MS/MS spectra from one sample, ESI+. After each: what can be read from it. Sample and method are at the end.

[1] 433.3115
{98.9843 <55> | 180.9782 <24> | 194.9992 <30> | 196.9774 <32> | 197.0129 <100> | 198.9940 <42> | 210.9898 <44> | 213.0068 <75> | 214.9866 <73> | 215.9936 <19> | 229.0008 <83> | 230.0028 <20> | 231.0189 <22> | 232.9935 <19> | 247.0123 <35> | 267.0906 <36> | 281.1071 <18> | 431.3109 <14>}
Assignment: Unassigned. It comes off at 527 s.

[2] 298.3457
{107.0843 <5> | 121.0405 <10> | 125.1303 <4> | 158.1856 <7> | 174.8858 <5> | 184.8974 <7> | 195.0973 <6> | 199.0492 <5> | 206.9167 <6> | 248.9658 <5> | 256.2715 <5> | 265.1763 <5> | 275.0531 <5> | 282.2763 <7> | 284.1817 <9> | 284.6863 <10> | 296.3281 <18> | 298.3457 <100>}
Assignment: Tentative composition C20H44N+. It comes off at 548 s.

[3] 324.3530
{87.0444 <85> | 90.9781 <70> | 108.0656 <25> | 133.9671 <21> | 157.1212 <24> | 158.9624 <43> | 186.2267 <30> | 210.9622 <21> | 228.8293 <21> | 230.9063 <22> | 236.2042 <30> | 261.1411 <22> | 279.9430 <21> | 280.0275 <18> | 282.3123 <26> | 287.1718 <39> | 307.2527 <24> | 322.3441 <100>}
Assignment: Small ions: 108.0656 C3H10NO3+, 87.0444 C4H7O2+. It comes off at 620 s.

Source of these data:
Acquired on: maXis
Study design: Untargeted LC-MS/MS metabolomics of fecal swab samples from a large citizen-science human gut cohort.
Run type: blank
Title: AmericanGut3K dataset
Tags: Fecal
Repository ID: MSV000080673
